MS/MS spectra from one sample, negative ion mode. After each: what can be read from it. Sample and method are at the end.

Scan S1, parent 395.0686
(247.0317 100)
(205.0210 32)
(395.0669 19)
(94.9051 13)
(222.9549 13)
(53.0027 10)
Tentative formulas, best first: C15H17N4O5P2- 0.09. Retention time: 2.5 min.

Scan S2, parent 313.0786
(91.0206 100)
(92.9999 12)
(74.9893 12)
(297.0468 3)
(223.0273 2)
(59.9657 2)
Tentative formulas, best first: C14H18ClN2O2S- 0.42. Retention time: 2.5 min.

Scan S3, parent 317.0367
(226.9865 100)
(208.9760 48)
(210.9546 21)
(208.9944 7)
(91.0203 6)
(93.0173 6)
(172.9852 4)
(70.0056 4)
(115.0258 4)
Likely inorganic or metal-containing ion. (p = 0.80). Retention time: 2.6 min.

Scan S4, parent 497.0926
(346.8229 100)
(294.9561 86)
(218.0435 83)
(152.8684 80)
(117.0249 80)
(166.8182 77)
Likely inorganic or metal-containing ion. (p = 0.65). Retention time: 2.6 min.

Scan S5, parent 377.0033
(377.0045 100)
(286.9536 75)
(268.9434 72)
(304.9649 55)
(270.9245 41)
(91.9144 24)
Likely inorganic or metal-containing ion. (p = 0.80). Retention time: 2.6 min.

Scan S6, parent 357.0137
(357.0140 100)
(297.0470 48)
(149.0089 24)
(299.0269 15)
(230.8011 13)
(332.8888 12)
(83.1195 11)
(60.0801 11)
Not annotated. Retention time: 2.6 min.

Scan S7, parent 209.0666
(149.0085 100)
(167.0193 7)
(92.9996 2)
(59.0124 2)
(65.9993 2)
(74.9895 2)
Tentative formulas, best first: C6H8F3N4O- 0.83. Top candidate: [M-H]- of C6H9F3N4O. Retention time: 2.6 min.

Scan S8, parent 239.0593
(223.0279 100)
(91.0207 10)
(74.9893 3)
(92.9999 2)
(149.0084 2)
Tentative formulas, best first: C11H12ClN2O2- 0.65. Top candidate: [M-H]- of C11H13ClN2O2. Retention time: 2.6 min.

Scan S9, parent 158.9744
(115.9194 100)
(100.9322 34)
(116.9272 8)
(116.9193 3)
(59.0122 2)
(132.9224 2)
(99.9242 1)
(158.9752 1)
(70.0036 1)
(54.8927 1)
Likely inorganic or metal-containing ion. (p = 0.80). Retention time: 2.7 min.

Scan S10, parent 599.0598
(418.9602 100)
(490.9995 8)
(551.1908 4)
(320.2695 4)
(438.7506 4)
Likely inorganic or metal-containing ion. (p = 0.65). Retention time: 2.7 min.

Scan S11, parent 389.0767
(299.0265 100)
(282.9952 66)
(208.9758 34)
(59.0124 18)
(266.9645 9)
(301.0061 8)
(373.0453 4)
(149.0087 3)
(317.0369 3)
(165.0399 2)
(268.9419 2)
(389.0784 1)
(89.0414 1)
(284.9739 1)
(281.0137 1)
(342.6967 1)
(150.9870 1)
Tentative formulas, best first: C13H17N4O8S- 0.23. Retention time: 2.7 min.

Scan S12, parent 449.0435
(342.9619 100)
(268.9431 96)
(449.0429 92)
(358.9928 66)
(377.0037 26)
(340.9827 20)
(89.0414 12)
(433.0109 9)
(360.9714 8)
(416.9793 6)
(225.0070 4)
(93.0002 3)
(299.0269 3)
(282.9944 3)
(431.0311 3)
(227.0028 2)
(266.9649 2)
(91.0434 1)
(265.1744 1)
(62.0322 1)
Tentative formulas, best first: C16H18ClN2O9S- 0.12. Retention time: 2.7 min.

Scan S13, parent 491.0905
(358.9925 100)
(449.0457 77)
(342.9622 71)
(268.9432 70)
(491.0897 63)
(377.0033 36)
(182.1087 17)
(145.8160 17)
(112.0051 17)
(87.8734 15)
Precursor loses C3H6 to 449.0457. Low-mass fragments fit 112.0051 C4H2NO3-. Retention time: 2.7 min.

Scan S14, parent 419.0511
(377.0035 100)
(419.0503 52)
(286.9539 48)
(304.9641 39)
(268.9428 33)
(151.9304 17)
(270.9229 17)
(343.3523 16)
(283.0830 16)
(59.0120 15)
Likely inorganic or metal-containing ion. (p = 0.80). Retention time: 2.7 min.

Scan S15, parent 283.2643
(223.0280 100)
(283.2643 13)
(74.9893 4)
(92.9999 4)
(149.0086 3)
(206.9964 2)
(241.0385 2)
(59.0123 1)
Ion formula probably C18H35O2-. Some main peaks are unassigned, so the spectrum may be mixed. Retention time: 2.7 min.

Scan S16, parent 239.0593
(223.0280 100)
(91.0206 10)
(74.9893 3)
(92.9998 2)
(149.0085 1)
Tentative formulas, best first: C11H12ClN2O2- 0.82. Top candidate: [M-H]- of C11H13ClN2O2. Retention time: 2.8 min.

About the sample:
Organism: Homo sapiens
MS platform: Thermo Scientific Q Exactive Orbitrap
Sample metadata: treatment: intracerebroventricular transplantation of allogeneic neural stem cells; material: cerebrospinal fluid; time: 12 months after transplantation; method: lipidomics negative mode; clinical group: secondary progressive multiple sclerosis; time group: FU12
Dataset: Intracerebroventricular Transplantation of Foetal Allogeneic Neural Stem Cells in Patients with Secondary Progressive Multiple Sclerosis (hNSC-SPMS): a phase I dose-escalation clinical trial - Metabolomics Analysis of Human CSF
